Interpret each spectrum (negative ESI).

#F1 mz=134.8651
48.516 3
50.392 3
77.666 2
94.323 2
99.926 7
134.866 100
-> Likely inorganic or metal-containing ion. A better scan would help confirm this. Estimated probability 0.78. The spectrum may be mixed. Observed at 404 s. CE 77.

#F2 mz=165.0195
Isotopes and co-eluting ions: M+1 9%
55.703 24
71.031 23
76.265 24
121.030 100 C7H5O2-
146.294 24
-> C8H5O4-; most likely C8H6O4 as [M-H]-. No structure assigned. A better scan would help confirm this. Estimated probability 0.92. Observed at 405 s. CE 77.

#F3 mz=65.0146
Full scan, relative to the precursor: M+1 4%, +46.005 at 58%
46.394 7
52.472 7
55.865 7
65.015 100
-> Tentative composition C3HN2-. A better scan would help confirm this. Observed at 406 s. CE 77.

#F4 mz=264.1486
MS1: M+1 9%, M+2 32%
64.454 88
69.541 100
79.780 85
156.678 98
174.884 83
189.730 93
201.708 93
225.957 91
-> Tentative composition C11H23ClN3O2-. This ion alone may not settle the call. Much of the strong signal is not assigned to this ion. Observed at 406 s. CE 77.

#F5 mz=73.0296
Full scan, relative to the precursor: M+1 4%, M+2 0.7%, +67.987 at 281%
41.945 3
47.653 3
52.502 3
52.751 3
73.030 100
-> Ion formula C3H5O2-; adduct and structure open. A better scan would help confirm this. Observed at 407 s. CE 77.

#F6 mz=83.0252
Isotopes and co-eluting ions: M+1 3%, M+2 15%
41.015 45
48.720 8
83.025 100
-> C3H3N2O-; most likely C3H4N2O as [M-H]-. No structure assigned. A better scan would help confirm this. Estimated probability 0.90. Observed at 407 s. CE 77.
Ranked candidates for C3H4N2O [M-H]-: N-cyanoacetamide, CC(=O)NC#N (9%); Cyanoacetamide, N#CCC(N)=O (3%); not listed (88%)

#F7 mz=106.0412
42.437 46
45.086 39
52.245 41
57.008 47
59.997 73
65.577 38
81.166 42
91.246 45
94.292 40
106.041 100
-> Ion formula C5H4N3-; adduct and structure open. A better scan would help confirm this. Much of the strong signal is not assigned to this ion. The spectrum may be mixed. Observed at 408 s. CE 77.

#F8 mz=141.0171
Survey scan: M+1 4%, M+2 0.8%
59.014 100 C2H3O2-
-> Tentative composition C4H6NaO4-. This ion alone may not settle the call. Estimated probability 0.87. Observed at 408 s. CE 77.

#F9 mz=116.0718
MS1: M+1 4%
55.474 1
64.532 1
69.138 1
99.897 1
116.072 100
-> Ion formula C5H10NO2-; adduct and structure open. A better scan would help confirm this. Observed at 408 s. CE 77.

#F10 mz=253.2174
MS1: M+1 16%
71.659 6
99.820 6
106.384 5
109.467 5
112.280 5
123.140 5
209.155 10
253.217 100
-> Ion formula C16H29O2-; adduct and structure open. A better scan would help confirm this. Observed at 409 s. CE 77.

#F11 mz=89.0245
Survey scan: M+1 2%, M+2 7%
40.287 7
43.019 40 C2H3O-
47.987 6
63.200 7
77.854 6
89.025 100 precursor
-> Ion formula C3H5O3-; adduct and structure open. Estimated probability 1.00. Observed at 409 s. CE 77.

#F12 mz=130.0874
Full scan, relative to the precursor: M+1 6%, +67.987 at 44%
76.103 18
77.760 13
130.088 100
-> Ion formula C6H12NO2-; adduct and structure open. A better scan would help confirm this. Observed at 410 s. CE 77.

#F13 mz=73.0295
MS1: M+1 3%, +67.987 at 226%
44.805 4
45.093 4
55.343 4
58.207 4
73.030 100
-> Tentative composition C3H5O2-. A better scan would help confirm this. Observed at 411 s. CE 77.

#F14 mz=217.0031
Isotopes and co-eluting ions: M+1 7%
59.014 100 C2H3O2-
61.371 5
64.784 5
72.788 5
78.773 5
85.194 5
104.025 6
132.767 6
174.993 22
-> C4H9O8S-; most likely C3H8O6S as [M+HCOO]-. No structure assigned. This ion alone may not settle the call. Estimated probability 0.71. Observed at 411 s. CE 77.

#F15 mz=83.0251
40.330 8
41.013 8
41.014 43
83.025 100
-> Ion formula C3H3N2O-; adduct and structure open. Estimated probability 1.00. Observed at 411 s. CE 77.

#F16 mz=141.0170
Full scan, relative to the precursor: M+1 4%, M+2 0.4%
59.014 100 C2H3O2-
65.305 1
69.199 1
69.324 1
93.336 1
124.245 1
-> Tentative composition C4H6NaO4-. This ion alone may not settle the call. Estimated probability 0.85. Observed at 411 s. CE 77.

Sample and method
Organism or sample type: Escherichia coli
MS platform: Thermo Orbitrap Exploris 240
Preparation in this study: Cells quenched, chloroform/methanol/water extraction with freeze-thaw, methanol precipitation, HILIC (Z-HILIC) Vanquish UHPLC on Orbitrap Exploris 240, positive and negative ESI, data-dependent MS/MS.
Material: bacterial cell pellet
Treatment: untreated growth control
Time: 2 h
Strain: clinical isolate
Sample: timepoint: 2h
Dataset: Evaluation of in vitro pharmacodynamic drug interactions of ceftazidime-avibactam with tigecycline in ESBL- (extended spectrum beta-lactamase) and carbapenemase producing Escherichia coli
